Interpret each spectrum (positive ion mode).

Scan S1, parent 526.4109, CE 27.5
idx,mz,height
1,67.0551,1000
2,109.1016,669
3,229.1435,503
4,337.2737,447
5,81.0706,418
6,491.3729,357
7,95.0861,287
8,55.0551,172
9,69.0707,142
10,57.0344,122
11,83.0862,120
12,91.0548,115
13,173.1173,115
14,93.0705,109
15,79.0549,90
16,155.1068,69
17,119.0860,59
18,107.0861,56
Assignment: Best ion formula, uncertain: C30H56NO6+.
Fragment ions: 55.0551: C4H7+; 57.0344: C3H5O+; 67.0551: C5H7+; 69.0707: C5H9+; 79.0549: C6H7+; 81.0706: C6H9+; 83.0862: C6H11+; 91.0548: C7H7+; 93.0705: C7H9+; 95.0861: C7H11+; 107.0861: C8H11+; 109.1016: C8H13+; 119.0860: C9H11+; 155.1068: C9H15O2+; 173.1173: C9H17O3+; 229.1435: C12H21O4+; 337.2737: C21H37O3+ loss of C9H19NO3; 491.3729: C30H51O5+ loss of H2O + NH3

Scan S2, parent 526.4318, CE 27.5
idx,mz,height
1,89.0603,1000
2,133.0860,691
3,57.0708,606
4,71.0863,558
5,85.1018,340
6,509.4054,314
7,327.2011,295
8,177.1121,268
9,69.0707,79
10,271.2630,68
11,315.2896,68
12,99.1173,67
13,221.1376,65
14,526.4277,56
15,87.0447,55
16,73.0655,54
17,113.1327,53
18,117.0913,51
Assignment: Tentatively CCCCCCCCCCCCCOCCOCCOCCOCCOCCOCCOCCO or a related isomer (C27H56O8, [M+NH4]+). Estimated probability 0.68.
Fragment ions: 57.0708: C4H9+; 69.0707: C5H9+; 71.0863: C5H11+; 73.0655: C4H9O+; 85.1018: C6H13+; 87.0447: C4H7O2+; 99.1173: C7H15+; 113.1327: C8H17+; 117.0913: C6H13O2+; 271.2630: C17H35O2+; 327.2011: C14H31O8+ loss of C13H29N; 509.4054: C27H57O8+ loss of NH3; 526.4277: C27H60NO8+ (precursor)
Possible structures for C27H56O8 [M+NH4]+ (probability): CCCCCCCCCCCCCOCCOCCOCCOCCOCCOCCOCCO: 68%; CC(C)CCCCCCCCCCOCCOCCOCCOCCOCCOCCOCCO: 4%; none of these: 28%

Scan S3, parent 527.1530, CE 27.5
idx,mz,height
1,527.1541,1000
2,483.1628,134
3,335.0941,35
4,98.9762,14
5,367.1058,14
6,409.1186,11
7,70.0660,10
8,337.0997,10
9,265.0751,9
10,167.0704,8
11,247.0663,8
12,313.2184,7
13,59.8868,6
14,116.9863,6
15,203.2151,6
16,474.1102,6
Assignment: Best ion formula, uncertain: C25H28NaO11+. Estimated probability 0.60.
Fragment ions: 167.0704: C9H11O3+; 247.0663: C6H15O10+; 483.1628: C24H28NaO9+ loss of CO2; 527.1541: C25H28NaO11+ (precursor)

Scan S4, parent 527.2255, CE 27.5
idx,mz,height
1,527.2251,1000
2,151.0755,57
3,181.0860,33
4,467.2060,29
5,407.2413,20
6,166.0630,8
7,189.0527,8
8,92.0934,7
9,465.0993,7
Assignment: [M+Na]+ of C27H36O9; best candidate, uncertain: COc1ccc(CC(COC(C)=O)C(COC(C)=O)Cc2cc(OC)c(OC)c(OC)c2)cc1OC. Estimated probability 0.54.
Fragment ions: 151.0755: C9H11O2+; 166.0630: C9H10O3+•; 181.0860: C10H13O3+; 189.0527: C9H10NaO3+; 527.2251: C27H36NaO9+ (precursor)
Possible structures for C27H36O9 [M+Na]+ (probability): COc1ccc(CC(COC(C)=O)C(COC(C)=O)Cc2cc(OC)c(OC)c(OC)c2)cc1OC: 54%; none of these: 46%

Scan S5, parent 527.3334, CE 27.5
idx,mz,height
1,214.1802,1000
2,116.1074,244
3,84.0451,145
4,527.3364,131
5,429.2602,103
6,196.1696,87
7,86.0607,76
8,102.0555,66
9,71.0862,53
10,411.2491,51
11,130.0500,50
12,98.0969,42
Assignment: Tentative formulas, best first: C27H47N2O8+, score 0.50. Small ions: 116.1074 C6H14NO+, 102.0555 C4H8NO2+, 86.0607 C4H8NO+.

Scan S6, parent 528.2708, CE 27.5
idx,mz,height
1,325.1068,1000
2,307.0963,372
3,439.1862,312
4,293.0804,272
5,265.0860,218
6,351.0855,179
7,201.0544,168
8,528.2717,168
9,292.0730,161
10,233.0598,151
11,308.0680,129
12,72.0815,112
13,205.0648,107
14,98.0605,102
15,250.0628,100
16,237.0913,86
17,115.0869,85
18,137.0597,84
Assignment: Tentative formulas, best first: C28H38N3O7+, score 0.41. Small ions: 115.0869 C5H11N2O+, 98.0605 C5H8NO+.

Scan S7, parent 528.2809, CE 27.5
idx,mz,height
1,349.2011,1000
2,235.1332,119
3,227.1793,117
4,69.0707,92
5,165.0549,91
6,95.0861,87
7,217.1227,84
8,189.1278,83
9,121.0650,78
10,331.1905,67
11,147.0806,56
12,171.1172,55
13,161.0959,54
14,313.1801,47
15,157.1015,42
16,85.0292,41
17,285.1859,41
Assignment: Likely formula C26H38O10 ([M+NH4]+, ion C26H42NO10+). Estimated probability 0.80.
Fragment ions: 69.0707: C5H9+; 85.0292: C4H5O2+; 95.0861: C7H11+; 121.0650: C8H9O+; 147.0806: C10H11O+; 157.1015: C12H13+; 161.0959: C11H13O+; 165.0549: C9H9O3+; 171.1172: C13H15+; 189.1278: C13H17O+; 217.1227: C14H17O2+; 227.1793: C17H23+; 235.1332: C14H19O3+; 285.1859: C19H25O2+; 331.1905: C20H27O4+ loss of C6H15NO6; 349.2011: C20H29O5+ loss of C6H13NO5

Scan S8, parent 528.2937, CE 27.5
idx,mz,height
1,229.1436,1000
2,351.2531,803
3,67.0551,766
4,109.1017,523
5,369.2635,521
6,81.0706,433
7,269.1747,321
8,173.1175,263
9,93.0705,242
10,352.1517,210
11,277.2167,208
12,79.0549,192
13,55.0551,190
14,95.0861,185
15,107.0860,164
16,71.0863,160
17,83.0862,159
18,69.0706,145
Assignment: Small ions: 173.1175 C9H17O3+, 109.1017 C8H13+, 107.0860 C8H11+, 95.0861 C7H11+, 93.0705 C7H9+, 83.0862 C6H11+.

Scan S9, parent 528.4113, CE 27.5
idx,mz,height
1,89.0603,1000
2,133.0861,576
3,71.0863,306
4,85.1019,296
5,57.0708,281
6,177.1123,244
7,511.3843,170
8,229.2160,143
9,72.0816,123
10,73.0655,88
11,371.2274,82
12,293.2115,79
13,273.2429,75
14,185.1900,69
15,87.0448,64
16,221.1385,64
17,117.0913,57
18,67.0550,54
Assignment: Likely CCCCCCCCCCOCCOCCOCCOCCOCCOCCOCCOCCO or a close isomer (C26H54O9, [M+NH4]+). Estimated probability 0.70.
Fragment ions: 57.0708: C4H9+; 67.0550: C5H7+; 71.0863: C5H11+; 73.0655: C4H9O+; 85.1019: C6H13+; 87.0448: C4H7O2+; 89.0603: C4H9O2+; 117.0913: C6H13O2+; 133.0861: C6H13O3+; 177.1123: C8H17O4+; 185.1900: C12H25O+; 221.1385: C10H21O5+; 229.2160: C14H29O2+; 273.2429: C16H33O3+; 371.2274: C16H35O9+ loss of C10H23N; 511.3843: C26H55O9+ loss of NH3
Possible structures for C26H54O9 [M+NH4]+ (probability): CCCCCCCCCCOCCOCCOCCOCCOCCOCCOCCOCCO: 70%; none of these: 30%

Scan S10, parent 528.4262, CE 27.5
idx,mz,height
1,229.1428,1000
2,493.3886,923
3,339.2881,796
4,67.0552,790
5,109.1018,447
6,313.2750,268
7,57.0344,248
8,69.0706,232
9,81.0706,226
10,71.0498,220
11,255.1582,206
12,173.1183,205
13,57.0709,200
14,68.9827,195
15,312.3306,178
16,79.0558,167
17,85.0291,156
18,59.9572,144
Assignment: Best ion formula, uncertain: C30H58NO6+.
Fragment ions: 57.0344: C3H5O+; 57.0709: C4H9+; 67.0552: C5H7+; 69.0706: C5H9+; 71.0498: C4H7O+; 81.0706: C6H9+; 85.0291: C4H5O2+; 109.1018: C8H13+; 173.1183: C9H17O3+; 229.1428: C12H21O4+; 313.2750: C19H37O3+; 493.3886: C30H53O5+ loss of H2O + NH3

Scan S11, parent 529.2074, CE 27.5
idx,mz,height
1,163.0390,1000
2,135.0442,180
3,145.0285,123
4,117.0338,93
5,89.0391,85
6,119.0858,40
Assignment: Best ion formula, uncertain: C28H33O10+. Estimated probability 0.79.
Fragment ions: 89.0391: C7H5+; 117.0338: C8H5O+; 119.0858: C9H11+; 135.0442: C8H7O2+; 145.0285: C9H5O2+; 163.0390: C9H7O3+

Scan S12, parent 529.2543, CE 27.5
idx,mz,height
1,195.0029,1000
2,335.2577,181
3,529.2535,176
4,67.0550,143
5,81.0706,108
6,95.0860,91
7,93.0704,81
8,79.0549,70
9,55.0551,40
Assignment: Tentatively the lipid LPG 18:3 (C24H43O9P, [M+Na]+). Estimated probability 0.62.
Fragment ions: 55.0551: C4H7+; 67.0550: C5H7+; 79.0549: C6H7+; 81.0706: C6H9+; 93.0704: C7H9+; 95.0860: C7H11+; 195.0029: C3H9NaO6P+; 335.2577: C21H35O3+ loss of C3H8NaO6P; 529.2535: C24H43NaO9P+ (precursor)

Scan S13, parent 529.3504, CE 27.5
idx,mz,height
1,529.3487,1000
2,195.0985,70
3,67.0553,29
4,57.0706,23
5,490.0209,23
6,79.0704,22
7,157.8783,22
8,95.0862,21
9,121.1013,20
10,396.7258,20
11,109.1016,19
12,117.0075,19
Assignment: Best ion formula, uncertain: C30H50NaO6+. Estimated probability 0.87.
Fragment ions: 57.0706: C4H9+; 67.0553: C5H7+; 95.0862: C7H11+; 109.1016: C8H13+; 121.1013: C9H13+; 195.0985: C9H16NaO3+; 529.3487: C30H50NaO6+ (precursor)

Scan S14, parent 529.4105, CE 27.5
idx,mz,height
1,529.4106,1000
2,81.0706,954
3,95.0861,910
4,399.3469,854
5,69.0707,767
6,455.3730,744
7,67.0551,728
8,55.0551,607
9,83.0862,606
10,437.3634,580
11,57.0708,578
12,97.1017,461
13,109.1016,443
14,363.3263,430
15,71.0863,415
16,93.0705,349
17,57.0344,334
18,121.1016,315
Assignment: Best ion formula, uncertain: C30H57O7+. Estimated probability 0.65.
Fragment ions: 55.0551: C4H7+; 57.0344: C3H5O+; 57.0708: C4H9+; 67.0551: C5H7+; 69.0707: C5H9+; 71.0863: C5H11+; 81.0706: C6H9+; 83.0862: C6H11+; 93.0705: C7H9+; 95.0861: C7H11+; 97.1017: C7H13+; 109.1016: C8H13+; 121.1016: C9H13+; 363.3263: C24H43O2+ loss of C6H14O5; 399.3469: C24H47O4+ loss of C6H10O3; 437.3634: C27H49O4+ loss of C3H8O3; 455.3730: C27H51O5+ loss of C3H6O2; 529.4106: C30H57O7+ (precursor)

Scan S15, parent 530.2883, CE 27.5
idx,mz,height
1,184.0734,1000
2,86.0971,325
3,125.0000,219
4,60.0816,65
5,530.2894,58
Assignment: Tentative formulas, best first: C26H45NO8P+, score 0.63. If right, neutral C26H44NO8P, [M+H]+. If C26H45NO8P+: fragment formulas: 184.0734 C5H15NO4P+, 125.0000 C2H6O4P+, 86.0971 C5H12N+, 60.0816 C3H10N+.

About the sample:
Source given for the study: Sagittaria trifolia
Mass spectrometer: Q Exactive
Data set: Reference metabolome of Sagittaria trifolia, several tissues, redundant spectra removed
